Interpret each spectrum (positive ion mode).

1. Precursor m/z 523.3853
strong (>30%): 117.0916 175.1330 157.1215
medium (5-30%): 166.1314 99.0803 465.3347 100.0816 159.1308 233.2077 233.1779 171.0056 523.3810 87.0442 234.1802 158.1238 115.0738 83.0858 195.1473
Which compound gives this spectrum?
Peaks explained: 175.1330 C9H19O3+, 117.0916 C6H13O2+. [M+H-H2O]+ of C27H56O10; probably PPG (9), CC(O)COC(C)COC(C)COC(C)COC(C)COC(C)COC(C)COC(C)COC(C)CO or a near isomer. Retention 492 s.
Chance of each structure for C27H56O10 [M+H-H2O]+: 43% PPG (9), CC(O)COC(C)COC(C)COC(C)COC(C)COC(C)COC(C)COC(C)COC(C)CO | 57% other

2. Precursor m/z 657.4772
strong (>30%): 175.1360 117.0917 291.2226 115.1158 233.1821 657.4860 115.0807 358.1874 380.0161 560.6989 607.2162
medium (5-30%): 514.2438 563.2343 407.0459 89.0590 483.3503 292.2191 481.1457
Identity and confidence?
Best ion formula, uncertain: C33H69O12+. This spectrum alone may not be enough to confirm it. Much of the strong signal is not assigned to this ion. Retention 489 s.

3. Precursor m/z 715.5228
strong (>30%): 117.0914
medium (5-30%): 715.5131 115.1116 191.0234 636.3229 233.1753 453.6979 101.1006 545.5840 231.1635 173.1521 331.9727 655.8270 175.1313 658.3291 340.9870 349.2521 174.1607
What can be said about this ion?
Peaks explained: 117.0914 C6H13O2+, 115.1116 C7H15O+. Best ion formula, uncertain: C36H75O13+. Retention 526 s.
Chance of each structure for C36H74O13 [M+H]+: 18% PPG (12), CC(O)COC(C)COC(C)COC(C)COC(C)COC(C)COC(C)COC(C)COC(C)COC(C)COC(C)COC(C)CO | 8% OCCCOCCCOCCCOCCCOCCCOCCCOCCCOCCCOCCCOCCCOCCCOCCCO | 5% COCCOCCCOCCCOCCCOCCCOCCCOCCCOCCCOCCCOCCCOCCCOCCCO | 69% other

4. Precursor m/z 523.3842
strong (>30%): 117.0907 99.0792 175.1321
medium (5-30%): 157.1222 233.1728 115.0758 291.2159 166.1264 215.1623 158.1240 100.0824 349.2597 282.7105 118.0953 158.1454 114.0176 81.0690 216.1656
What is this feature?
Assigned ions: 175.1321 C9H19O3+, 117.0907 C6H13O2+, 99.0792 C6H11O+. Ion C27H55O9+, likely [M+H]+ of C27H54O9; structure open. Retention 494 s.

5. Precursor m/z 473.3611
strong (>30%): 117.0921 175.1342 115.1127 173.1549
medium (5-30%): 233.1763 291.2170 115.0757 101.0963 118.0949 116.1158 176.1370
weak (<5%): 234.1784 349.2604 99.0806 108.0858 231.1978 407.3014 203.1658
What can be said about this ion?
By mass alone: 173.1549 C10H21O2+, 117.0921 C6H13O2+, 115.1127 C7H15O+. Retention 499 s.

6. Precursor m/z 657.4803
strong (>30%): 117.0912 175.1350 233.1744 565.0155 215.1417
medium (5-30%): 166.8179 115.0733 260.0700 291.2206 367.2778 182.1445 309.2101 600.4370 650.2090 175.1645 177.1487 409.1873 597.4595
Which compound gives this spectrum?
Precursor loses C2H4O2 to 597.4595. Main product ions: 233.1744 C12H25O4+, 215.1417 C15H19O+, 117.0912 C6H13O2+. [M+H]+ of C33H68O12, probably PPG (11), CC(O)COC(C)COC(C)COC(C)COC(C)COC(C)COC(C)COC(C)COC(C)COC(C)COC(C)CO. Much of the strong signal is not assigned to this ion. Retention 501 s.

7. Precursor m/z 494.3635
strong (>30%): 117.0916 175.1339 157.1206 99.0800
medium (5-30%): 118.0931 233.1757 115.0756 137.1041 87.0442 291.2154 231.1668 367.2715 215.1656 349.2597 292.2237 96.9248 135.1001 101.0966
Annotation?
By mass alone: 135.1001 C6H15O3+, 87.0442 C4H7O2+. Retention 480 s.

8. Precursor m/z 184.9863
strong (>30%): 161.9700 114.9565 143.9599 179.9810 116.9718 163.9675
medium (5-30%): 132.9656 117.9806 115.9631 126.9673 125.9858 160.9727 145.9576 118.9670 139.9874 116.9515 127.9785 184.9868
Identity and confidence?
Reads as inorganic or metal-containing ion. Retention 599 s.

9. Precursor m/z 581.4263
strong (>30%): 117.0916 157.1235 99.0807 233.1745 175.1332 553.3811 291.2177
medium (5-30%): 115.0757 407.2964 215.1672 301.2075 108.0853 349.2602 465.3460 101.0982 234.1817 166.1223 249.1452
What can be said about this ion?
Fragments: 291.2177 C15H31O5+, 233.1745 C12H25O4+, 175.1332 C9H19O3+, 157.1235 C9H17O2+, 117.0916 C6H13O2+, 99.0807 C6H11O+. Best ion formula, uncertain: C30H61O10+. Retention 520 s.
Chance of each structure for C30H60O10 [M+H]+: 9% CCC(C)(C)C(=O)OCC(C)OCC(C)OCC(C)OCC(C)OCC(C)OCC(C)OCC(C)OCC(C)O | 3% CCC(C)(C)C(=O)OC(C)COC(C)COC(C)COC(C)COC(C)COC(C)COC(C)COC(C)CO | 88% other

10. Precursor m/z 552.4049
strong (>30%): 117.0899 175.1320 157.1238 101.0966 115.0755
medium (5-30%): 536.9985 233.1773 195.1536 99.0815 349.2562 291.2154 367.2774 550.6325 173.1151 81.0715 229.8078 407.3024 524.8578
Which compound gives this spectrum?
By mass alone: 99.0815 C6H11O+. Retention 507 s.

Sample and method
Species named by the depositors: Homo sapiens
Acquired on: maXis
This injection: method: UPLC-Q-TOF maXis positive mode; material: personal beauty product
Study: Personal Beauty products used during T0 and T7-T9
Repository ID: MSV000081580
